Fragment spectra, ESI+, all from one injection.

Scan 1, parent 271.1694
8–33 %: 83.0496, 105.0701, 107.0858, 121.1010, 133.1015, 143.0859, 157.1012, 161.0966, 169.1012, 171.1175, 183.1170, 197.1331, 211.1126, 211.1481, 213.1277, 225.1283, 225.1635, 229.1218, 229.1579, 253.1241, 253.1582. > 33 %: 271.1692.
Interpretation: Mass differences fit C2H6O to 225.1283, C2H4O2 to 211.1481. Main product ions: 211.1481 C16H19+, 169.1012 C13H13+. Ion formula C18H23O2+; adduct and structure open. Eluted at 9.2 min.

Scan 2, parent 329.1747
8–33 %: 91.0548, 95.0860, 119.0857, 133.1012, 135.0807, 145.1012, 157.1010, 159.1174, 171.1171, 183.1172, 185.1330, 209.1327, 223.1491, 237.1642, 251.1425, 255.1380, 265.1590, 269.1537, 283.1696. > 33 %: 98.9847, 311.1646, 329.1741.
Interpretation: Mass differences fit H2O to 311.1646, CH2O2 to 283.1696, C2H4O2 to 269.1537, CH2O2 + H2O to 265.1590. Assigned ions: 311.1646 C20H23O3+, 283.1696 C19H23O2+, 91.0548 C7H7+. Ion formula C20H25O4+; adduct and structure open. Eluted at 9.3 min.

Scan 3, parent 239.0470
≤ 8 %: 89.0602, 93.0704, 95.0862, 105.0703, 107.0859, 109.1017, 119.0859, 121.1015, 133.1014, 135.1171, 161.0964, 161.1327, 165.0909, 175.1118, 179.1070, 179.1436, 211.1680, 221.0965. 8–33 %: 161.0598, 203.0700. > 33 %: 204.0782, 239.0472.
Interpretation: Mass differences fit HCl to 203.0700. Peaks explained: 203.0700 C12H11O3+, 161.0598 C10H9O2+, 119.0859 C9H11+, 107.0859 C8H11+. Best ion formula, uncertain: C12H12ClO3+. Eluted at 9.3 min.

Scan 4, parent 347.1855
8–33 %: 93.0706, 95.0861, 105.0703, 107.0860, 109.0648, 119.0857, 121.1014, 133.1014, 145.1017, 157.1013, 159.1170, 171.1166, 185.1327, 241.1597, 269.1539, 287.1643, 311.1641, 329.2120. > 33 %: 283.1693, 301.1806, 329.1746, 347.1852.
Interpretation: Mass differences fit CH2O2 to 301.1806, C2H4O2 to 287.1643, CH2O2 + H2O to 283.1693, C6H10O5 to 185.1327. Fragments: 301.1806 C19H25O3+, 283.1693 C19H23O2+, 269.1539 C18H21O2+, 157.1013 C12H13+, 119.0857 C9H11+, 107.0860 C8H11+. Ion formula C20H27O5+; adduct and structure open. Eluted at 9.3 min.

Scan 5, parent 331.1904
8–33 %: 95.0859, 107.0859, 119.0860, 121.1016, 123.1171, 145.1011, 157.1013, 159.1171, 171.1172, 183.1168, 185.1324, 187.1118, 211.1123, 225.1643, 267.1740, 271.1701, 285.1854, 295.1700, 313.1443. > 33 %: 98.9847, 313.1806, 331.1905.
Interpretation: Mass differences fit H2O to 313.1806, 2 H2O to 295.1700, CH2O2 to 285.1854, C2H4O2 to 271.1701. Ion formula C20H27O4+; adduct and structure open. Eluted at 9.3 min.

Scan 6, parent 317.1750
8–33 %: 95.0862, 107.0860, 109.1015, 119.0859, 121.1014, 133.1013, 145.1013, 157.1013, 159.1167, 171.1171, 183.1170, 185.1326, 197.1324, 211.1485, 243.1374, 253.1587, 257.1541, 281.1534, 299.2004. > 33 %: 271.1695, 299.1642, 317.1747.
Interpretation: Mass differences fit CH2O2 to 271.1695, C2H4O2 to 257.1541, CH2O2 + H2O to 253.1587, C6H10O4 to 171.1171. Ion C19H25O4+, likely [M+H]+ of C19H24O4; structure open. Eluted at 9.4 min.

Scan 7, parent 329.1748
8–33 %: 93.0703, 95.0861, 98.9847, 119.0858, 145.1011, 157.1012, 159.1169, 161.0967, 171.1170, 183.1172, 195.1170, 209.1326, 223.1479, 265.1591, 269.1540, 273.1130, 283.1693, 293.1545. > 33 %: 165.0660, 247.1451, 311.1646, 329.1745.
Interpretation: Mass differences fit H2O to 311.1646, CH2O2 to 283.1693, C2H4O2 to 269.1540, C6H10O4 to 183.1172. Ion formula C20H25O4+; adduct and structure open. Eluted at 9.4 min.

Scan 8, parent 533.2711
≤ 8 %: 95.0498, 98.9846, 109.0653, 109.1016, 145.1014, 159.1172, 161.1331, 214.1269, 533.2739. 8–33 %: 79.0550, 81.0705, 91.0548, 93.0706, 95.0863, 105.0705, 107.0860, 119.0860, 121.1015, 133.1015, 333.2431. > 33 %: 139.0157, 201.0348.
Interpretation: Best ion formula, uncertain: C27H42NaO9+. The call may need more than this one scan. Eluted at 9.4 min.

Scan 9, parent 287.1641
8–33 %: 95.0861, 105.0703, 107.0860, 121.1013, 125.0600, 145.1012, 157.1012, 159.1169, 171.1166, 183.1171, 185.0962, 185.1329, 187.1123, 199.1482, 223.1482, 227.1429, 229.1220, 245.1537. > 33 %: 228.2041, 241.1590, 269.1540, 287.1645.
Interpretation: Mass differences fit H2O to 269.1540, CH2O2 to 241.1590, C2H4O2 to 227.1429, CH2O2 + H2O to 223.1482. Ion formula C18H23O3+; adduct and structure open. Eluted at 9.5 min.

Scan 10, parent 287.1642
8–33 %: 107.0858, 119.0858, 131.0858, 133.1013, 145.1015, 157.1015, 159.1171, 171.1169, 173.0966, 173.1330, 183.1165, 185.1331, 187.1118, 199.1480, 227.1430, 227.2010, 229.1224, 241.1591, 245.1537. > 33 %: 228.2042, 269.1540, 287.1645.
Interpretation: Mass differences fit H2O to 269.1540, C2H2O to 245.1537, CH2O2 to 241.1591, C2H4O2 to 227.1430. Fragment formulas: 269.1540 C18H21O2+, 227.1430 C16H19O+. Ion formula C18H23O3+; adduct and structure open. Eluted at 9.7 min.

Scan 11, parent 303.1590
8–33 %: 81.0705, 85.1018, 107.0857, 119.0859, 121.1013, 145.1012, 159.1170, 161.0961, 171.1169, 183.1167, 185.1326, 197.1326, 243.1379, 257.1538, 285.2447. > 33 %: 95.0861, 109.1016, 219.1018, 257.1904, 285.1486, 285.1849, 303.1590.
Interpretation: Mass differences fit H2O to 285.1486, CH2O2 to 257.1538, C2H4O2 to 243.1379, C5H8O4 to 171.1169. Ion formula C18H23O4+; adduct and structure open. A better scan would help confirm this. Eluted at 9.7 min.

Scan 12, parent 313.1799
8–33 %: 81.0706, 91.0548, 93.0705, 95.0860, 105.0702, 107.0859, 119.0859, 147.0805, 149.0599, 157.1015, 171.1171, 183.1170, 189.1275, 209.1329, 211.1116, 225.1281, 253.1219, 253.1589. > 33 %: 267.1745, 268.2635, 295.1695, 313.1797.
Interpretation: Mass differences fit H2O to 295.1695, CH2O2 to 267.1745, C2H4O2 to 253.1589. Ion formula C20H25O3+; adduct and structure open. Eluted at 9.8 min.

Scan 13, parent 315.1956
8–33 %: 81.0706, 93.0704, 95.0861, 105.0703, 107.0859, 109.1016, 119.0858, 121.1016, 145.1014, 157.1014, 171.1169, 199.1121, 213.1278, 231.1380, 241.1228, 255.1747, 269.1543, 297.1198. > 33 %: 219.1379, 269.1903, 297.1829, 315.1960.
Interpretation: Mass differences fit CH2O2 to 269.1903, C2H6O to 269.1543, C2H4O2 to 255.1747. Ion formula C20H27O3+; adduct and structure open. Eluted at 9.8 min.

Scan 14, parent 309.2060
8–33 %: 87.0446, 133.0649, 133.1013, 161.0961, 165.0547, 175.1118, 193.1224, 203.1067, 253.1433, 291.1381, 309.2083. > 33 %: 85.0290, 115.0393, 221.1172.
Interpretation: Mass differences fit C4H8 to 253.1433. Fragment formulas: 221.1172 C13H17O3+, 115.0393 C5H7O3+. Ion C18H29O4+, likely [M+H]+ of C18H28O4; structure open. Eluted at 10.3 min.

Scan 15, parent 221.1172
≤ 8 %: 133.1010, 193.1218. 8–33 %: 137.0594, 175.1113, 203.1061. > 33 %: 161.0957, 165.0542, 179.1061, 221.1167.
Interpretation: Mass differences fit C2H2O to 179.1061, CH2O2 to 175.1113, C4H8 to 165.0542, C2H4O2 to 161.0957. Ion formula C13H17O3+; adduct and structure open. A better scan would help confirm this. Eluted at 10.3 min.

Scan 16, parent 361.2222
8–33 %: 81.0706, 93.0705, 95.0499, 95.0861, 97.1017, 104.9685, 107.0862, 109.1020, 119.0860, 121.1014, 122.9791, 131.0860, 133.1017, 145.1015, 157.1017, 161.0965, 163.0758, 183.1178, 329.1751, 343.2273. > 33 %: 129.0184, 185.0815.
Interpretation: [M+H]+ of C18H32O7; best candidate, uncertain: Tributyl citrate, CCCCOC(=O)CC(O)(CC(=O)OCCCC)C(=O)OCCCC. Class: Carboxylic acids and derivatives. Eluted at 10.5 min.
Possible structures for C18H32O7 [M+H]+ (probability): Tributyl citrate, CCCCOC(=O)CC(O)(CC(=O)OCCCC)C(=O)OCCCC: 62% | tris(2-methylpropyl) 2-hydroxypropane-1,2,3-tricarboxylate, CC(C)COC(=O)CC(O)(CC(=O)OCC(C)C)C(=O)OCC(C)C: 5% | not listed: 33%

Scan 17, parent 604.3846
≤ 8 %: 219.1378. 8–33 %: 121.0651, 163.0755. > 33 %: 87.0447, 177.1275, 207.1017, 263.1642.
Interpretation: [M+NH4]+ of C34H50O8, probably Cc1cc(CCC(=O)OCCOCCOCCOC(=O)CCc2cc(C)c(O)c(C(C)(C)C)c2)cc(C(C)(C)C)c1O. Eluted at 10.7 min.
Possible structures for C34H50O8 [M+NH4]+ (probability): Cc1cc(CCC(=O)OCCOCCOCCOC(=O)CCc2cc(C)c(O)c(C(C)(C)C)c2)cc(C(C)(C)C)c1O: 85% | not listed: 15%

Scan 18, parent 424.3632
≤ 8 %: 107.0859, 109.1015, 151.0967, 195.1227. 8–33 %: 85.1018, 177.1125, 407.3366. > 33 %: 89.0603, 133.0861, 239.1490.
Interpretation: Fragment formulas: 239.1490 C10H23O6+, 109.1015 C8H13+, 107.0859 C8H11+, 85.1018 C6H13+. [M+NH4]+ of C22H46O6; probably Laureth-5, CCCCCCCCCCCCOCCOCCOCCOCCOCCO or a near isomer. Eluted at 10.8 min.
Possible structures for C22H46O6 [M+NH4]+ (probability): Laureth-5, CCCCCCCCCCCCOCCOCCOCCOCCOCCO: 79% | not listed: 21%

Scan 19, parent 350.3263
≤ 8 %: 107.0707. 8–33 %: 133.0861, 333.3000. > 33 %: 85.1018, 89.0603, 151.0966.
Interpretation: Mass differences fit NH3 to 333.3000. [M+NH4]+ of C19H40O4; a weak lead is 2-[2-(2-tridecoxyethoxy)ethoxy]ethanol, CCCCCCCCCCCCCOCCOCCOCCO or something close to it. Class: Organooxygen compounds. Eluted at 10.9 min.
Possible structures for C19H40O4 [M+NH4]+ (probability): 2-[2-(2-tridecoxyethoxy)ethoxy]ethanol, CCCCCCCCCCCCCOCCOCCOCCO: 57% | not listed: 43%

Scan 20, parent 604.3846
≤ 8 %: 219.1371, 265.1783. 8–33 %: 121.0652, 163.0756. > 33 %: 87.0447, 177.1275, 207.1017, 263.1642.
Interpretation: Assigned ions: 263.1642 C16H23O3+, 177.1275 C12H17O+. [M+NH4]+ of C34H50O8, probably Cc1cc(CCC(=O)OCCOCCOCCOC(=O)CCc2cc(C)c(O)c(C(C)(C)C)c2)cc(C(C)(C)C)c1O. Class: Benzene and substituted derivatives. Eluted at 10.9 min.
Possible structures for C34H50O8 [M+NH4]+ (probability): Cc1cc(CCC(=O)OCCOCCOCCOC(=O)CCc2cc(C)c(O)c(C(C)(C)C)c2)cc(C(C)(C)C)c1O: 84% | not listed: 16%

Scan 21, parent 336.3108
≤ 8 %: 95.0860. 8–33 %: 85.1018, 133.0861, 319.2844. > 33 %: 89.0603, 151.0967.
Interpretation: Mass differences fit NH3 to 319.2844. Main product ions: 319.2844 C18H39O4+, 151.0967 C6H15O4+, 85.1018 C6H13+. [M+NH4]+ of C18H38O4; probably Triethylene Glycol Monododecyl Ether, CCCCCCCCCCCCOCCOCCOCCO or a near isomer. Class: Organooxygen compounds. Eluted at 10.9 min.
Possible structures for C18H38O4 [M+NH4]+ (probability): Triethylene Glycol Monododecyl Ether, CCCCCCCCCCCCOCCOCCOCCO: 72% | 2-[2-[2-(10-methylundecoxy)ethoxy]ethoxy]ethanol, CC(C)CCCCCCCCCOCCOCCOCCO: 6% | 2-[2-[2-(3-methylundecoxy)ethoxy]ethoxy]ethanol, CCCCCCCCC(C)CCOCCOCCOCCO: 5% | 2-[2-[2-(9-methylundecoxy)ethoxy]ethoxy]ethanol, CCC(C)CCCCCCCCOCCOCCOCCO: 4% | 2-[2-[2-(5-methylundecoxy)ethoxy]ethoxy]ethanol, CCCCCCC(C)CCCCOCCOCCOCCO: 3% | not listed: 10%

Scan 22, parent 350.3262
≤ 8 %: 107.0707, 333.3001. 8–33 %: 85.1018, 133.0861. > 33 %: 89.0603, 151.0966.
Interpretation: [M+NH4]+ of C19H40O4; a weak lead is 2-[2-(2-tridecoxyethoxy)ethoxy]ethanol, CCCCCCCCCCCCCOCCOCCOCCO or something close to it. Class: Organooxygen compounds. Eluted at 11.0 min.
Possible structures for C19H40O4 [M+NH4]+ (probability): 2-[2-(2-tridecoxyethoxy)ethoxy]ethanol, CCCCCCCCCCCCCOCCOCCOCCO: 57% | not listed: 43%

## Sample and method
Source given for the study: environmental samples
Mass spectrometer: Q Exactive
Preparation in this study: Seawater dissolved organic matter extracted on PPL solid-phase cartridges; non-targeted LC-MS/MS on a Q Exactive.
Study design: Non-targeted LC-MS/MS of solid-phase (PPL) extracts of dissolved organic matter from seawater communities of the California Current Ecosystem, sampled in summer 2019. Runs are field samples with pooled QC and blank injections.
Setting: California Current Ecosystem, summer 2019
Extract: PPL solid-phase extraction
Material: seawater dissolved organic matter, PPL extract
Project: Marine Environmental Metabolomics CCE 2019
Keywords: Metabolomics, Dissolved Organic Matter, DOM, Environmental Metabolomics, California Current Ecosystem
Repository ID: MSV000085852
